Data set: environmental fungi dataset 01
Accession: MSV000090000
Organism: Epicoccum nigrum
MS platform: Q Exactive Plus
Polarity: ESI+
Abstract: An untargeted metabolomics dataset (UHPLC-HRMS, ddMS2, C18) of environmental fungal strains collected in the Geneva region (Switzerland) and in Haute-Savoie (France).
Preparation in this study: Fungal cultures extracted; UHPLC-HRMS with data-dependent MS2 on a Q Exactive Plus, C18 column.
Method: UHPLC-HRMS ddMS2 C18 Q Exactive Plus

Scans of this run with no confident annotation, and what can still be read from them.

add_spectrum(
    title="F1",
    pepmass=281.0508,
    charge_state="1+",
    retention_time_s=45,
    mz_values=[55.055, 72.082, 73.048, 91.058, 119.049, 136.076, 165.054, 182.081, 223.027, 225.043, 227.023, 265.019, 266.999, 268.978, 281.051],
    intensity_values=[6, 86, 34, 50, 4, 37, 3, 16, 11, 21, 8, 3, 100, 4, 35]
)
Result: Reads as siloxane background ion. Estimated probability 0.95.

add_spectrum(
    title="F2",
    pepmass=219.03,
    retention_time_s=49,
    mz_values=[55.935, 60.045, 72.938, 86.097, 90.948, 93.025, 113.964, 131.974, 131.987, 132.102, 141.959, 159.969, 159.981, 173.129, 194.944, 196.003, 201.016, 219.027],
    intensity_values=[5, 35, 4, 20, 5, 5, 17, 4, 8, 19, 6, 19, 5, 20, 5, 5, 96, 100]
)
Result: Reads as inorganic or metal-containing ion. A better scan would help confirm this. Estimated probability 0.78.

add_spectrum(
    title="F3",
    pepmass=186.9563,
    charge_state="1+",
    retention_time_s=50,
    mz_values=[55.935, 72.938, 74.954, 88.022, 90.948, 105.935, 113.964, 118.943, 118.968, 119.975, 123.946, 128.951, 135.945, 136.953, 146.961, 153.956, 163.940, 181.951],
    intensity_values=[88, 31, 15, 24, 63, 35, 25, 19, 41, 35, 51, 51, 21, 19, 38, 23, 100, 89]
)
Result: Reads as inorganic or metal-containing ion. Estimated probability 0.80.

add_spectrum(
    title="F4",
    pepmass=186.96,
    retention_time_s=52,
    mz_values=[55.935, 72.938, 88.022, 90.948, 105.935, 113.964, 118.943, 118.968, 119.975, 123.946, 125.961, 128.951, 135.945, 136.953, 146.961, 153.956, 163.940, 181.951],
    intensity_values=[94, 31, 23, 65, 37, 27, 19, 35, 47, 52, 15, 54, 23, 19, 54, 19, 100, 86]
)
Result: Reads as inorganic or metal-containing ion. Estimated probability 0.80.

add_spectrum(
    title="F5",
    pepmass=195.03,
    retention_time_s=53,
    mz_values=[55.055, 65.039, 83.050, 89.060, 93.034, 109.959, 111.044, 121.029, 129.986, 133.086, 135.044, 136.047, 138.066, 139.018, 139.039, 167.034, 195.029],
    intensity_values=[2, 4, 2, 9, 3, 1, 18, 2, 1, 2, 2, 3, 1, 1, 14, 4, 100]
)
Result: Fragments with one fitting formula: 139.039 C7H7O3+, 93.034 C6H5O+.

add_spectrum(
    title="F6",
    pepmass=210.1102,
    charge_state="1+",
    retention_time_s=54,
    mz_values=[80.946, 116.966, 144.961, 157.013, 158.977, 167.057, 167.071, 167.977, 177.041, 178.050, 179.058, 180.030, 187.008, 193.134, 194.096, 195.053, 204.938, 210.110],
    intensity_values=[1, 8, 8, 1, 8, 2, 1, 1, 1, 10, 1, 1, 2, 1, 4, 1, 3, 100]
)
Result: No annotation.

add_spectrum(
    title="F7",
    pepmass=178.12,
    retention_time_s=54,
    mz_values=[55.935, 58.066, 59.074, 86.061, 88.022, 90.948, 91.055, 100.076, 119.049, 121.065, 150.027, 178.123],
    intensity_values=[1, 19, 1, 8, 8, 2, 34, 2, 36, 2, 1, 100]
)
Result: Fragments with one fitting formula: 86.061 C4H8NO+.

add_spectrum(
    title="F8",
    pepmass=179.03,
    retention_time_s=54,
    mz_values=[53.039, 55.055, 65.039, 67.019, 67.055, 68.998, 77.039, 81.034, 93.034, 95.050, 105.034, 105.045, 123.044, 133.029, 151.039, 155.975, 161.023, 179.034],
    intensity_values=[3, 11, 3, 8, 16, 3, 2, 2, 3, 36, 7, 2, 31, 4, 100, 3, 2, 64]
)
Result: Fragments with one fitting formula: 123.044 C7H7O2+.

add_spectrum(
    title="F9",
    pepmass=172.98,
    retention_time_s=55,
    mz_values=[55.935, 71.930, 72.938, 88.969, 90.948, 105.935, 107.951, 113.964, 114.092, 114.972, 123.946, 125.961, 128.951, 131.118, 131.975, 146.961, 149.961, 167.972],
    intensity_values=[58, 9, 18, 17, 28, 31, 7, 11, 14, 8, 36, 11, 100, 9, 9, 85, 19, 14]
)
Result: Reads as inorganic or metal-containing ion. Estimated probability 0.80.

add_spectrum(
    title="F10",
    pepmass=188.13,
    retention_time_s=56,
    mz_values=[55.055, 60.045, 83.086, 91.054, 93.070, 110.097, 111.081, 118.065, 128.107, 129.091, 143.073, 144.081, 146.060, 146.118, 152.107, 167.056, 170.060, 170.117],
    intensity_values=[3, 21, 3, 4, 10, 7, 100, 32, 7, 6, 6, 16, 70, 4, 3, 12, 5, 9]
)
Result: Fragments with one fitting formula: 144.081 C10H10N+, 129.091 C7H13O2+, 128.107 C7H14NO+, 118.065 C8H8N+, 111.081 C7H11O+, 110.097 C7H12N+.

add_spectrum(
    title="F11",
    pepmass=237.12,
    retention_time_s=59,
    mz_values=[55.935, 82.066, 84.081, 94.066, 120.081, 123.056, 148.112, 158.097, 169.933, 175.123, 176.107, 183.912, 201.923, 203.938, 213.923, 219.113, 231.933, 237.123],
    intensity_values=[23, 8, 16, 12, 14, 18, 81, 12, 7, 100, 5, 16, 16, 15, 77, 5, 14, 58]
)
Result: Fragments with one fitting formula: 94.066 C6H8N+, 82.066 C5H8N+.

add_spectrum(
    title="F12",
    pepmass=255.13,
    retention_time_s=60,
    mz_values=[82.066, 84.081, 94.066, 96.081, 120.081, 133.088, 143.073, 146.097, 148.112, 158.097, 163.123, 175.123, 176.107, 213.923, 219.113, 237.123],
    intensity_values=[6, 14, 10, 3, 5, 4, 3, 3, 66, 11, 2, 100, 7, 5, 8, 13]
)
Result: Fragments with one fitting formula: 82.066 C5H8N+.

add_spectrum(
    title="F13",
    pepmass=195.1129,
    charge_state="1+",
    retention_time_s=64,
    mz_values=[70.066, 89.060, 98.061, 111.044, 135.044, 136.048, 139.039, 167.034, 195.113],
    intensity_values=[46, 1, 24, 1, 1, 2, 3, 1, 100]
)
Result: Possibly a dimer of the ion at 98.061. Fragments with one fitting formula: 98.061 C5H8NO+.

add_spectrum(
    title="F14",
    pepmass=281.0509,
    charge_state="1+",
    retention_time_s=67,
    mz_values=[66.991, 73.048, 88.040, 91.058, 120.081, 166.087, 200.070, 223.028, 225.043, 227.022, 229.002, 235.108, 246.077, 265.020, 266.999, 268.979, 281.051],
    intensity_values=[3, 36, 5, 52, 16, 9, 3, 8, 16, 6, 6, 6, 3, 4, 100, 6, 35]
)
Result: Reads as siloxane background ion. Estimated probability 0.95.

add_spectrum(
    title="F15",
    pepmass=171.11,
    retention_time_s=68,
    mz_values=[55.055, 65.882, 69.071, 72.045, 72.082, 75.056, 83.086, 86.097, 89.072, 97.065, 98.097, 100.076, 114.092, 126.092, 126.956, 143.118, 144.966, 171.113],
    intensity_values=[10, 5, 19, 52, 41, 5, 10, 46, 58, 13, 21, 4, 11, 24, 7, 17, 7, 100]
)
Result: Fragments with one fitting formula: 98.097 C6H12N+, 89.072 C3H9N2O+, 86.097 C5H12N+.

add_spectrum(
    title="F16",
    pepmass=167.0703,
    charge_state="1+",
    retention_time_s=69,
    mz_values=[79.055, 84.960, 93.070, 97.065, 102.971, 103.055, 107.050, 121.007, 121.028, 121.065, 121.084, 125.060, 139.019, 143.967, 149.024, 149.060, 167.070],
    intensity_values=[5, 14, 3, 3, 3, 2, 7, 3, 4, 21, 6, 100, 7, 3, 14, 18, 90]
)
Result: Fragments with one fitting formula: 125.060 C7H9O2+, 121.065 C8H9O+, 107.050 C7H7O+.

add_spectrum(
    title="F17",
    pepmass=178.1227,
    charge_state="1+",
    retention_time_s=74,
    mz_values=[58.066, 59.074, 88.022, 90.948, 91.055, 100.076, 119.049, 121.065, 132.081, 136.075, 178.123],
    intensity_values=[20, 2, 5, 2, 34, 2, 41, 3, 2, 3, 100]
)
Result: Fragments with one fitting formula: 121.065 C8H9O+, 91.055 C7H7+.

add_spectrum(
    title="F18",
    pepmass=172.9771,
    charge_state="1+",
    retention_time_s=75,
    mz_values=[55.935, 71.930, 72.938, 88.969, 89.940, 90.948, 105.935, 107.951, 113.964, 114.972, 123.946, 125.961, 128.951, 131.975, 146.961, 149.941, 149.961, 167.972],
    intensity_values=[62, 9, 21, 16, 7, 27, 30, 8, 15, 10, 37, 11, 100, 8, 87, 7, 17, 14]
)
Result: Reads as inorganic or metal-containing ion. Estimated probability 0.80.

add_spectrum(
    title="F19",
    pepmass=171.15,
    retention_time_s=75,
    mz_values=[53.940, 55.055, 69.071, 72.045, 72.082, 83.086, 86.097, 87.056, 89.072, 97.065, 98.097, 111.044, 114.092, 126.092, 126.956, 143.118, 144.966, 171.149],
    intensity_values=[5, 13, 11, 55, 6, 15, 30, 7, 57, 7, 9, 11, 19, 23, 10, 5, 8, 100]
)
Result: Fragments with one fitting formula: 143.118 C7H15N2O+, 126.092 C7H12NO+, 114.092 C6H12NO+, 98.097 C6H12N+, 97.065 C6H9O+, 89.072 C3H9N2O+, 86.097 C5H12N+.

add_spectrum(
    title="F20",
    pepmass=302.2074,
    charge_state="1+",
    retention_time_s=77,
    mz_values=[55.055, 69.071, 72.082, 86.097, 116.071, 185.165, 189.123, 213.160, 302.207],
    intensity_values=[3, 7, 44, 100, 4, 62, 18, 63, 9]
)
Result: Fragments with one fitting formula: 86.097 C5H12N+.

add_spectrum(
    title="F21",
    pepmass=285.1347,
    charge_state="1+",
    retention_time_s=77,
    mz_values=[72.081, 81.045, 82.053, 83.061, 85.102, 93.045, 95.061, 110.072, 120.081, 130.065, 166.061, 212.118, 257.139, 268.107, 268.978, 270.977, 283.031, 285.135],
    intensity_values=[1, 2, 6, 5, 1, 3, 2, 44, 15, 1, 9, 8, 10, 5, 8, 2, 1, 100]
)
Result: Fragments with one fitting formula: 166.061 C7H8N3O2+, 120.081 C8H10N+, 110.072 C5H8N3+, 93.045 C5H5N2+, 81.045 C4H5N2+.

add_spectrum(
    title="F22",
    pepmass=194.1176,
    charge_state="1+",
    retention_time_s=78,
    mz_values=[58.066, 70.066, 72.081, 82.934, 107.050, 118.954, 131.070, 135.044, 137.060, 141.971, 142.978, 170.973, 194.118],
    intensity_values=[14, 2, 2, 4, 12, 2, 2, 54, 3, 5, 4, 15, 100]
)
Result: Fragments with one fitting formula: 107.050 C7H7O+.

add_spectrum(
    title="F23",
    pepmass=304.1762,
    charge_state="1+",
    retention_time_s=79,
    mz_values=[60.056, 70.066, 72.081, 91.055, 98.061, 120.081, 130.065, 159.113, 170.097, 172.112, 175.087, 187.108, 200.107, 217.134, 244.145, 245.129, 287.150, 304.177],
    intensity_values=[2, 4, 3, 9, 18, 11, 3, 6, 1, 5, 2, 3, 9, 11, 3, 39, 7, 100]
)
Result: Fragments with one fitting formula: 159.113 C7H15N2O2+, 98.061 C5H8NO+, 91.055 C7H7+, 72.081 C4H10N+.

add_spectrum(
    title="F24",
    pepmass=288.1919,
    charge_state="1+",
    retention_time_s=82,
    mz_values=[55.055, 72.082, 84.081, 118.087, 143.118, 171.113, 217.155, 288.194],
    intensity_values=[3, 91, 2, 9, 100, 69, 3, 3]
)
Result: Fragments with one fitting formula: 171.113 C8H15N2O2+, 143.118 C7H15N2O+, 118.087 C5H12NO2+.

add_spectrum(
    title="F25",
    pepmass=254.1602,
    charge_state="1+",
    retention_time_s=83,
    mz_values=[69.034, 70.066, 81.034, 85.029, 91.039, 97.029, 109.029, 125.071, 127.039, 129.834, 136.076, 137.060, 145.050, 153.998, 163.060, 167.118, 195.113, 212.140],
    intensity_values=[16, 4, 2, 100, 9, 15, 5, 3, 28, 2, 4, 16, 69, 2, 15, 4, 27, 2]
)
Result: Fragments with one fitting formula: 91.039 C3H7O3+.
